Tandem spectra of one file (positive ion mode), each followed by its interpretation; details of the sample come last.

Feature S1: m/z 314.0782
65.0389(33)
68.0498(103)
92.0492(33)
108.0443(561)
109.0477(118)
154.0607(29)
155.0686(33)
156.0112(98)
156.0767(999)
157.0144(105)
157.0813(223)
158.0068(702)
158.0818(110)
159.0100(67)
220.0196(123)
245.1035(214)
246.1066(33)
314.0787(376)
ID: By mass alone: 156.0767 C6H10N3O2+, 108.0443 C6H6NO+, 68.0498 C4H6N+. Eluted at 219 s.

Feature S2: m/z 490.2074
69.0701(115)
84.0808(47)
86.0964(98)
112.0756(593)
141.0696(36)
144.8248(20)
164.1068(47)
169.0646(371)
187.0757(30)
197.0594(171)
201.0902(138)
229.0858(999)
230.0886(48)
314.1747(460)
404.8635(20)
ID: Likely formula C25H31NO9 ([M+H]+, ion C25H32NO9+). Class: Organooxygen compounds. (p = 0.89). Eluted at 245 s.
Assigned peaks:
- 69.0701: C5H9+
- 84.0808: C5H10N+
- 86.0964: C5H12N+
- 112.0756: C6H10NO+
- 164.1068: C10H14NO+
- 169.0646: C12H9O+
- 197.0594: C13H9O2+
- 201.0902: C13H13O2+
- 229.0858: C14H13O3+
- 314.1747: C19H24NO3+
Candidates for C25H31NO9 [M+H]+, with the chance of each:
- COc1cc(C=CC=CC=CC(=O)N2CCCCC2)ccc1OC1OC(C(=O)O)C(O)C(O)C1O (in silico) (15%)
- not listed (85%)

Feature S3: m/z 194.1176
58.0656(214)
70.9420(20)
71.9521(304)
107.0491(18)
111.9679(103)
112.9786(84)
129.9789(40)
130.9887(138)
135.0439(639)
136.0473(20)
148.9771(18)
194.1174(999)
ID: Likely formula C11H16NO2 ([M]+, ion C11H16NO2+). (p = 0.81). Eluted at 216 s.
Assigned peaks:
- 58.0656: C3H8N+
- 135.0439: C8H7O2+ loss of C3H9N
- 194.1174: C11H16NO2+ (precursor)
Candidates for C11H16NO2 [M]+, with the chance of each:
- (4-carboxyphenyl)methyl-trimethylazanium, C[N+](C)(C)Cc1ccc(C(=O)O)cc1 (48%)
- (3-carboxyphenyl)methyl-trimethylazanium, C[N+](C)(C)Cc1cccc(C(=O)O)c1 (3%)
- not listed (49%)

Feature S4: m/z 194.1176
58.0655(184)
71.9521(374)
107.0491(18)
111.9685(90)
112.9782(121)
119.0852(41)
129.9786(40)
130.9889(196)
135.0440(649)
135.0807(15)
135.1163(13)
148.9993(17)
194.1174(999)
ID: Likely formula C11H16NO2 ([M]+, ion C11H16NO2+). (p = 0.81). Eluted at 247 s.
Assigned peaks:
- 58.0655: C3H8N+
- 119.0852: C9H11+ loss of C2H5NO2
- 135.0440: C8H7O2+ loss of C3H9N
- 194.1174: C11H16NO2+ (precursor)
Candidates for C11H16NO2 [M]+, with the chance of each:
- (4-carboxyphenyl)methyl-trimethylazanium, C[N+](C)(C)Cc1ccc(C(=O)O)cc1 (48%)
- (3-carboxyphenyl)methyl-trimethylazanium, C[N+](C)(C)Cc1cccc(C(=O)O)c1 (3%)
- not listed (49%)

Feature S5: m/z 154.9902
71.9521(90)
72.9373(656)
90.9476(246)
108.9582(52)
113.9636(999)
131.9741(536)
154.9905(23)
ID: Likely inorganic or metal-containing ion. (p = 0.80). Eluted at 234 s.

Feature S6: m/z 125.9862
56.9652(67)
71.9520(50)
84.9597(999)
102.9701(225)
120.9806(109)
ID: Probably not a sample metabolite as such: calcium adduct ion, CaC3H4NO2+. (p = 0.65). Eluted at 237 s.

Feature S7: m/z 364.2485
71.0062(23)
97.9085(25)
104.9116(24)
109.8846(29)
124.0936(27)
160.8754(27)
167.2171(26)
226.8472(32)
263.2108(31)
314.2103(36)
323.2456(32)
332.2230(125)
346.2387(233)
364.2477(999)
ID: Composition C21H34NO4+; not identified further. A better scan would help confirm this. (p = 0.97). Eluted at 246 s.
Assigned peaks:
- 314.2103: C20H28NO2+ loss of CH6O2
- 323.2456: C19H33NO3+•
- 332.2230: C20H30NO3+ loss of CH4O
- 346.2387: C21H32NO3+ loss of H2O
- 364.2477: C21H34NO4+ (precursor)
Candidates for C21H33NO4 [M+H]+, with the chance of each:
- Cardiopetalidine, CCN1CC2(C)CCC(O)C34C5CC6CCC(O)(C5C6O)C(O)(CC23)C14 (11%)
- COc1cc2c(cc1OCCCO)CCN1CC(CC(C)C)C(O)CC21 (5%)
- CCN1CC2(C)CCC(O)C34C1C(CC23)C1(O)CC2(OC)CC4C21CO (5%)
- not listed (79%)

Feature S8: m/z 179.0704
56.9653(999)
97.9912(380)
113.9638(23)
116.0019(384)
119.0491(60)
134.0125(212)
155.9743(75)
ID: Composition C10H11O3+; not identified further. May be an in-source fragment. Much of the strong signal is not assigned to this ion. Eluted at 229 s.

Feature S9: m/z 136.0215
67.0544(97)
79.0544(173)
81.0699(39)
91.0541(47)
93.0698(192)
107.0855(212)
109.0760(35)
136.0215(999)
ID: Best ion formula, uncertain: C7H6NS+. Eluted at 247 s.

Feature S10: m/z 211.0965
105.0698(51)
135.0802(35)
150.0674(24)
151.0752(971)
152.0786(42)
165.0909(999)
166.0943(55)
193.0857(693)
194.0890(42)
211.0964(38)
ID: [M+H]+ of C11H14O4; a weak lead is 3-(3,5-dimethoxyphenyl)propanoic acid, COc1cc(CCC(=O)O)cc(OC)c1 or something close to it. Class: Phenylpropanoic acids. (p = 0.51). Eluted at 233 s.
Assigned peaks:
- 105.0698: C8H9+
- 151.0752: C9H11O2+ loss of C2H4O2
- 165.0909: C10H13O2+ loss of CH2O2
- 193.0857: C11H13O3+ loss of H2O
- 211.0964: C11H15O4+ (precursor)
Candidates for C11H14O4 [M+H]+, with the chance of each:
- 3-(3,5-dimethoxyphenyl)propanoic acid, COc1cc(CCC(=O)O)cc(OC)c1 (38%)
- not listed (62%)

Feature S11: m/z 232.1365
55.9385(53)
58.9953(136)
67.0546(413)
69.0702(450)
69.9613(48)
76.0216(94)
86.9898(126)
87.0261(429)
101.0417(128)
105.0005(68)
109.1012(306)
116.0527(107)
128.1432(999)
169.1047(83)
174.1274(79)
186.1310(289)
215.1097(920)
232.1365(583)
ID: Likely 2-heptyl-1,3-thiazolidine-4-carboxylic acid, CCCCCCCC1NC(C(=O)O)CS1 (C11H21NO2S, [M+H]+). Class: Carboxylic acids and derivatives. (p = 0.70). Eluted at 236 s.
Assigned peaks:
- 58.9953: C2H3S+
- 67.0546: C5H7+
- 69.0702: C5H9+
- 76.0216: C2H6NS+
- 86.9898: C3H3OS+
- 87.0261: C4H7S+
- 101.0417: C5H9S+
- 105.0005: C3H5O2S+
- 109.1012: C8H13+
- 116.0527: C5H10NS+
- 128.1432: C8H18N+
- 169.1047: C10H17S+ loss of CH5NO2
- 186.1310: C10H20NS+ loss of CH2O2
- 215.1097: C11H19O2S+ loss of NH3
- 232.1365: C11H22NO2S+ (precursor)
Candidates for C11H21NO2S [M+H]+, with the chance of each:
- 2-heptyl-1,3-thiazolidine-4-carboxylic acid, CCCCCCCC1NC(C(=O)O)CS1 (70%)
- 2-heptan-3-yl-1,3-thiazolidine-4-carboxylic acid, CCCCC(CC)C1NC(C(=O)O)CS1 (3%)
- not listed (27%)

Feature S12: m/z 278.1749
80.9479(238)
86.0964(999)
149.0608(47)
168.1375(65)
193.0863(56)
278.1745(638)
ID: Likely O=C(CCCCc1ccc(O)c(O)c1)N1CCCCC1 (C16H23NO3, [M+H]+). Class: Piperidines. (p = 0.77). Eluted at 216 s.
Assigned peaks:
- 86.0964: C5H12N+ (piece *N1CCCCC1)
- 168.1375: C10H18NO+ (piece *CCCCC(=O)N1CCCCC1)
- 193.0863: C11H13O3+ (piece *C(=O)CCCCc1ccc(O)c(O)c1)
- 278.1745: C16H24NO3+ (precursor)
Candidates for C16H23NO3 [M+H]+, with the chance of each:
- O=C(CCCCc1ccc(O)c(O)c1)N1CCCCC1 (77%)
- not listed (23%)

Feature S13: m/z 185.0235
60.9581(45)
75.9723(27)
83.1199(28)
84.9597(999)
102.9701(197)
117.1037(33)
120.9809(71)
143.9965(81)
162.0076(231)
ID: Probably not a sample metabolite as such: calcium adduct ion, CaC5H9N2O3+. (p = 0.93). Eluted at 245 s.

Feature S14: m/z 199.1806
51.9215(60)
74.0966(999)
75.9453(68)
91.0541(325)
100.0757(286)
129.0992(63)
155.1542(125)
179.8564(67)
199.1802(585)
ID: Likely formula C11H22N2O ([M+H]+, ion C11H23N2O+). (p = 0.90). Eluted at 221 s.
Assigned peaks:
- 74.0966: C4H12N+
- 91.0541: C7H7+
- 100.0757: C5H10NO+ loss of C6H13N
- 155.1542: C9H19N2+ loss of C2H4O
- 199.1802: C11H23N2O+ (precursor)
Candidates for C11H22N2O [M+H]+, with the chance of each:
- 3-cyclohexyl-1,1-diethylurea, CCN(CC)C(=O)NC1CCCCC1 (20%)
- not listed (80%)

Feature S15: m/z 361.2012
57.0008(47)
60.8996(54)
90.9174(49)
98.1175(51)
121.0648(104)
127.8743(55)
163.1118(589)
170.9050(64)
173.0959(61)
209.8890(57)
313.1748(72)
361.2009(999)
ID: Tentatively Cortisone, CC12CCC(=O)C=C1CCC1C2C(=O)CC2(C)C1CCC2(O)C(=O)CO (C21H28O5, [M+H]+). (p = 0.55). Eluted at 233 s.
Assigned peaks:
- 121.0648: C8H9O+
- 163.1118: C11H15O+
- 173.0959: C12H13O+
- 361.2009: C21H29O5+ (precursor)
Candidates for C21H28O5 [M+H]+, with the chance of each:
- Cortisone, CC12CCC(=O)C=C1CCC1C2C(=O)CC2(C)C1CCC2(O)C(=O)CO (55%)
- CC12CCC(=O)CC1CCC1C2C(=O)CC2(C)C1C=CC2(O)C(=O)CO (5%)
- not listed (40%)

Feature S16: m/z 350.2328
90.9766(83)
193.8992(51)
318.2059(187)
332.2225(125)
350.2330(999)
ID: Likely formula C20H31NO4 ([M+H]+, ion C20H32NO4+). (p = 0.71). Eluted at 230 s.
Assigned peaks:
- 318.2059: C19H28NO3+ loss of CH4O
- 332.2225: C20H30NO3+ loss of H2O
- 350.2330: C20H32NO4+ (precursor)

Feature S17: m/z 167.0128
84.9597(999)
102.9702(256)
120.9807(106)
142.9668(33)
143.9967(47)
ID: Likely inorganic or metal-containing ion. (p = 0.80). Eluted at 225 s.

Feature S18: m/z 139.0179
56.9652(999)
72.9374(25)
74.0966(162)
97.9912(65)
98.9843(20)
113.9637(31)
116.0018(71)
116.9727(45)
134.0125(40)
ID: Likely inorganic or metal-containing ion. (p = 0.80). Eluted at 246 s.

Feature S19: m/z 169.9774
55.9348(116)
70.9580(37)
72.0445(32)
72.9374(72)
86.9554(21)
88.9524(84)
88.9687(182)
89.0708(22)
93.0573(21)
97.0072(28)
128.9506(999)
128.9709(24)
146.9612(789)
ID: Likely inorganic or metal-containing ion. (p = 0.80). Eluted at 228 s.

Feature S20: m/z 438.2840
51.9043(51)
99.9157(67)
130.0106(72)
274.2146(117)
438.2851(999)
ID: Best ion formula, uncertain: C24H40NO6+. A better scan would help confirm this. Eluted at 217 s.

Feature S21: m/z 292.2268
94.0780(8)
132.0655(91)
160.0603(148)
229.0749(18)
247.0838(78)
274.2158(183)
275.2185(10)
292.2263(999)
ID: Best ion formula, uncertain: C18H30NO2+. Eluted at 237 s.

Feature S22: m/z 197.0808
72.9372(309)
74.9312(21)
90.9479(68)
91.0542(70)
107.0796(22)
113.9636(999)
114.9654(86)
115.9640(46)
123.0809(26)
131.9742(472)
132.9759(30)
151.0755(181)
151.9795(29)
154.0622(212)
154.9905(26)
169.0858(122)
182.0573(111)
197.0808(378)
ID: Likely formula C10H12O4 ([M+H]+, ion C10H13O4+). Much of the strong signal is not assigned to this ion. Eluted at 241 s.

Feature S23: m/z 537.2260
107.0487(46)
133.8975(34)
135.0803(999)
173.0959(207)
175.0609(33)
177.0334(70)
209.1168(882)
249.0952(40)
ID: Best ion formula, uncertain: C26H37N2O8S+. (p = 0.84). Eluted at 219 s.
Assigned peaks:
- 107.0487: C7H7O+
- 135.0803: C9H11O+
- 173.0959: C12H13O+
- 209.1168: C12H17O3+
- 249.0952: C14H17O2S+

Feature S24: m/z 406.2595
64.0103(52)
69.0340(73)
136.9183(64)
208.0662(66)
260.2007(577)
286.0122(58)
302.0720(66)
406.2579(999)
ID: Best ion formula, uncertain: C23H36NO5+. A better scan would help confirm this. (p = 0.69). Eluted at 238 s.
Assigned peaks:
- 69.0340: C4H5O+
- 260.2007: C17H26NO+
- 406.2579: C23H36NO5+ (precursor)

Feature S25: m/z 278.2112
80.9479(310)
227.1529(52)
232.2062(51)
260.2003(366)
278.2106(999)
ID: Likely formula C17H27NO2 ([M+H]+, ion C17H28NO2+). A better scan would help confirm this. (p = 0.71). Eluted at 226 s.
Assigned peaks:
- 232.2062: C16H26N+ loss of CH2O2
- 260.2003: C17H26NO+ loss of H2O
- 278.2106: C17H28NO2+ (precursor)
Candidates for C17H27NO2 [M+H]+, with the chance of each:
- CC1CC(O)C23CC4CN(C)CCC4C2C(=O)CC3C1 (6%)
- CC1CC2CC(=O)C3CCCN4CCCCC23C4(O)C1 (4%)
- not listed (90%)

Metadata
Organism: Homo sapiens
Instrument: Q Exactive
Preparation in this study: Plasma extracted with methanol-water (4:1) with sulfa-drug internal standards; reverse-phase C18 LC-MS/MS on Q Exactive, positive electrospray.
Method: C18 positive mode Q Exactive
Time: Visit2
Extract: methanol-water (4:1)
Material: blood plasma
Clinical group: sleep deprivation
Sampling clock time: 5:20
Study: ONR Primary - Human-Plasma
Tags: GNPS, metabolomics, sleep, humans
